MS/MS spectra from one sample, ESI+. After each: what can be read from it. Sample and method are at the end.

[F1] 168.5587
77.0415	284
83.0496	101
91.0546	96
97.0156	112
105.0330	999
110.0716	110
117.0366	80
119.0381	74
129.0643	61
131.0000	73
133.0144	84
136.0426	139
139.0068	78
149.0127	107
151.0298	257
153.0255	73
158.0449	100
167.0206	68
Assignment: Formula: undetermined. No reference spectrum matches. Eluted at 289 s.

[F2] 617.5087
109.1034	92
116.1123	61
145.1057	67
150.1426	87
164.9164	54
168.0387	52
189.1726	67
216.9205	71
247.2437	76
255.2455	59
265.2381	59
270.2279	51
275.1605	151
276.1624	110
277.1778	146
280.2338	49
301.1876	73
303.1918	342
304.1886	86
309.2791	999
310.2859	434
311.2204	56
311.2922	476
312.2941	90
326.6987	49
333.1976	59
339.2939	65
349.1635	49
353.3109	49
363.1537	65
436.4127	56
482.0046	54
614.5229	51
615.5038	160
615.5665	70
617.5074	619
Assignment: Formula candidates: C34H69N2O7+ (score 0.27, explains 63%). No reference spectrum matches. Eluted at 782 s.

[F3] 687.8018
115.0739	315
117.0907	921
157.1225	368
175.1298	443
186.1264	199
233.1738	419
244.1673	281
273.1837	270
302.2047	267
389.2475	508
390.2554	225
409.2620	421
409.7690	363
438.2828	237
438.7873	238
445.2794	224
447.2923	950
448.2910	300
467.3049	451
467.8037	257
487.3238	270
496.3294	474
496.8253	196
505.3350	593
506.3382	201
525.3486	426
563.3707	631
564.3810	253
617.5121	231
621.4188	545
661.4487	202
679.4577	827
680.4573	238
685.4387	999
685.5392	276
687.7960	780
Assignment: By mass alone: 157.1225 C9H17O2+, 117.0907 C6H13O2+. Formula: undetermined. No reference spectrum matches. Eluted at 776 s.

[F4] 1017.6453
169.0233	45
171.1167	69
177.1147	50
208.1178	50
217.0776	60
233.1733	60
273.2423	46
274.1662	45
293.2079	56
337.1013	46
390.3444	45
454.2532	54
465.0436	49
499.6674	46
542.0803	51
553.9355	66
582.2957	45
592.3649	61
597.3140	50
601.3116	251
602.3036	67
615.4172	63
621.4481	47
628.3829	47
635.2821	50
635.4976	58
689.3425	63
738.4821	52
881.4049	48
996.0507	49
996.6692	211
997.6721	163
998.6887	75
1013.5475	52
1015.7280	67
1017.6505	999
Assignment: By mass alone: 171.1167 C13H15+, 169.0233 C6H5N2O4+. Formula: undetermined. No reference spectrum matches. Eluted at 511 s.

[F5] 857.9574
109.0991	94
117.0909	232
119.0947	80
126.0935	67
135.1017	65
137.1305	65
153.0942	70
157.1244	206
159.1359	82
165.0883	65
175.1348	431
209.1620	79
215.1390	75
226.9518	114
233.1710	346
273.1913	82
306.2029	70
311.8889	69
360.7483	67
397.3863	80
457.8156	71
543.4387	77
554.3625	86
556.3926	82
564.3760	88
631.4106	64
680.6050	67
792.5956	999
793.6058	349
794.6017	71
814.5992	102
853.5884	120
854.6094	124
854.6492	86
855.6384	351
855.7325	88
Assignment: By mass alone: 135.1017 C6H15O3+, 117.0909 C6H13O2+. Formula: undetermined. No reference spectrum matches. Eluted at 734 s.

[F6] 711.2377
105.0349	101
111.0796	91 [C7H11O+]
123.0410	100 [C5H8NaO2+]
148.1044	102
149.0604	137
171.0709	94
177.1087	94
189.1114	144 [C9H17O4+]
193.1188	89 [C10H18NaO2+]
203.1136	125
213.0616	82
227.1339	242
231.0620	156 [C11H12NaO4+]
241.1136	81
245.0774	783 [C12H14NaO4+]
247.0883	98
292.1927	102
305.1678	83
337.1025	999 [C18H18NaO5+]
338.1016	282
365.1345	209 [C20H22NaO5+]
366.1396	435 [C29H18+•]
369.1308	97
373.0923	90 [C19H17O8+]
387.2438	105
387.2691	163
397.1475	98
398.1255	143 [C27H19NaO2+•]
409.1327	83 [C16H25O12+]
437.0590	83
537.1070	90
553.3038	93
556.3101	90
578.3679	84
608.6712	86
709.4684	126
Assignment: Tentative composition C38H40NaO12+. This scan alone may not settle the call. Estimated probability 0.76. Eluted at 402 s.

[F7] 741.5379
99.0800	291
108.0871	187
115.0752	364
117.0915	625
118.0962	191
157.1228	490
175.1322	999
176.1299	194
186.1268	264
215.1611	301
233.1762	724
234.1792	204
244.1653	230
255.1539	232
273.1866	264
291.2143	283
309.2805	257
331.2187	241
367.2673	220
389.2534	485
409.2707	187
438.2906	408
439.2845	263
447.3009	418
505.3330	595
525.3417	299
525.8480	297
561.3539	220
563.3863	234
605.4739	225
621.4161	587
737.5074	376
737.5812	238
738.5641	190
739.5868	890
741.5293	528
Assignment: By mass alone: 115.0752 C6H11O2+. Formula: undetermined. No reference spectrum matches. Eluted at 694 s.

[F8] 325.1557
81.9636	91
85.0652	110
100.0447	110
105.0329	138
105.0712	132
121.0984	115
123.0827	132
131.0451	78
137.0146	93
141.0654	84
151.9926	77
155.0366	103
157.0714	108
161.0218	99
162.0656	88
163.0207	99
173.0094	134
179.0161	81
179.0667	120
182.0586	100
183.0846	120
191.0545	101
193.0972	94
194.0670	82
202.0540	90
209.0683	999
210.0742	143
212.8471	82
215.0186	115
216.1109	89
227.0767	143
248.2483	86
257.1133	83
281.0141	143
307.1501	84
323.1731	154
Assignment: By mass alone: 141.0654 C6H9N2O2+, 85.0652 C5H9O+. Formula: undetermined. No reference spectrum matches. Eluted at 256 s.

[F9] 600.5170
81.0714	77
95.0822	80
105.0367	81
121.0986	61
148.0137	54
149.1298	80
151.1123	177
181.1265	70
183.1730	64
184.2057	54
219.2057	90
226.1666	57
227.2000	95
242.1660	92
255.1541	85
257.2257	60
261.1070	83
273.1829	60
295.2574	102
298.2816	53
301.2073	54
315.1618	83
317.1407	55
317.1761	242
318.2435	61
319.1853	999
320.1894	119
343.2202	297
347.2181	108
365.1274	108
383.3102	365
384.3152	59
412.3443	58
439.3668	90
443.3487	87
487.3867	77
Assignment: Tentative composition C35H70NO6+. Some main peaks are unassigned, so the spectrum may be mixed. Eluted at 687 s.

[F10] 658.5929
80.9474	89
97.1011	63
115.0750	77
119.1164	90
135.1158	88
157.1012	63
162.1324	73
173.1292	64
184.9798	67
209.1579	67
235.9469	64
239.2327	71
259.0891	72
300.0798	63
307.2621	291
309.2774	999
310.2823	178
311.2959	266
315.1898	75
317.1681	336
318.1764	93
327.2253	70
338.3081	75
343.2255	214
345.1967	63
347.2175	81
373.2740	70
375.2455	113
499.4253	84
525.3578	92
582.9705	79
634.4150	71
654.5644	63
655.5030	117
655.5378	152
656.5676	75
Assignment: By mass alone: 157.1012 C12H13+, 135.1158 C10H15+, 97.1011 C7H13+. Formula: undetermined. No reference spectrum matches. Eluted at 767 s.

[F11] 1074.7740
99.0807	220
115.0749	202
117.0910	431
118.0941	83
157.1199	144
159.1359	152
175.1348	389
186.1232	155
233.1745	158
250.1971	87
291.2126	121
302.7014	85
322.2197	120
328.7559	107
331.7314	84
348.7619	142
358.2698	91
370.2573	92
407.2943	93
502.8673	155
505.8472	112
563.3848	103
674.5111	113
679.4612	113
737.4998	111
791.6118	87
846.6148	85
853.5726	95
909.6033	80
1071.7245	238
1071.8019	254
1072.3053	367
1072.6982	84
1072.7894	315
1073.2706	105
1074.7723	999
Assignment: By mass alone: 117.0910 C6H13O2+, 99.0807 C6H11O+. Formula: undetermined. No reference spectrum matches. Eluted at 638 s.

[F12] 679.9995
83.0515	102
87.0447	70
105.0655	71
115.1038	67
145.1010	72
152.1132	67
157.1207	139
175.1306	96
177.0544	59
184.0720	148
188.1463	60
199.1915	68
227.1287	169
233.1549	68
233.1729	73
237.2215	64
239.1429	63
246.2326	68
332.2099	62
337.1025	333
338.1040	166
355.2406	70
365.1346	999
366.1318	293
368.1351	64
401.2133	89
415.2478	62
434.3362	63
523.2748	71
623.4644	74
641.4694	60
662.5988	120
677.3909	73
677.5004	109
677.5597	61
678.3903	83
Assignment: By mass alone: 145.1010 C11H13+, 105.0655 C3H9N2O2+. Formula: undetermined. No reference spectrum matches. Eluted at 562 s.

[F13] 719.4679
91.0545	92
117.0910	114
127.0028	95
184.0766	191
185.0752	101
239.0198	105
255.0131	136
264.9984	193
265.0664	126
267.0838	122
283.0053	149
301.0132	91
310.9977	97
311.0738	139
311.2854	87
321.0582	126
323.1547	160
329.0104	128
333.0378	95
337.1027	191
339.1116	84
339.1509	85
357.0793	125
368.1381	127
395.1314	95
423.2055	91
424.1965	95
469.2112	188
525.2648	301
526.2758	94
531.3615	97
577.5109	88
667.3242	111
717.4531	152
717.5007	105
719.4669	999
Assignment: By mass alone: 127.0028 C5H3O4+, 117.0910 C6H13O2+, 91.0545 C7H7+. Formula: undetermined. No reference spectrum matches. Eluted at 577 s.

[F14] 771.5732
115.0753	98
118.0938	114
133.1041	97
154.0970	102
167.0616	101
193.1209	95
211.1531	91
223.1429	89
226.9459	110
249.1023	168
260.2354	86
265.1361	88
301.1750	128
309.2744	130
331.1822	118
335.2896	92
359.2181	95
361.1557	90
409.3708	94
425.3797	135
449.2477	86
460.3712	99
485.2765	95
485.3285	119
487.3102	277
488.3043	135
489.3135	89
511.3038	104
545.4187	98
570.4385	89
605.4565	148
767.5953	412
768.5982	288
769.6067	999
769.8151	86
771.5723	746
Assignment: By mass alone: 154.0970 C7H12N3O+, 115.0753 C6H11O2+. Formula: undetermined. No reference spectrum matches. Eluted at 688 s.

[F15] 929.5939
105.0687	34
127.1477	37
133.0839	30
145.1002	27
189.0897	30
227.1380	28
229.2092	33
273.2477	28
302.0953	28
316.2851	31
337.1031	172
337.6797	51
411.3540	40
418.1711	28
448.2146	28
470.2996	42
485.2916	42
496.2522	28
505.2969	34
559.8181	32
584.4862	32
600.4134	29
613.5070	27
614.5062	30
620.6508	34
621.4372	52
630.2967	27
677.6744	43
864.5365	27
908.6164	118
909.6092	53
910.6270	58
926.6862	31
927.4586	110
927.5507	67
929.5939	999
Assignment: By mass alone: 145.1002 C11H13+, 127.1477 C9H19+. Formula: undetermined. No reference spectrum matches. Eluted at 508 s.

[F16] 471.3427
83.0865	128
91.0542	91 [C7H7+]
99.0440	98 [C5H7O2+]
104.0550	71
106.0716	127
122.1042	89
125.0592	230 [C7H9O2+]
131.0836	78
133.0956	100
134.1396	101
199.1440	68
213.1635	64 [C16H21+]
215.1034	999 [C12H16NaO2+]
225.1622	80 [C17H21+]
233.0862	66
278.2915	78
279.2248	57
337.1021	107
345.2729	83
401.3002	213 [C24H42NaO3+ loss of C4H6O]
471.3428	745 [C28H48NaO4+ precursor]
Assignment: Tentative composition C28H48NaO4+. Estimated probability 0.55. Eluted at 612 s.

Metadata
Organism: Homo sapiens
MS platform: maXis
Study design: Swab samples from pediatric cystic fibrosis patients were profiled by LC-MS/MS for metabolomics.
Sample: method: maXis LC-MS/MS; clinical group: pediatric cystic fibrosis
Data set: Pediatric CF samples
Tags: Cystic fibrosis, pediatric
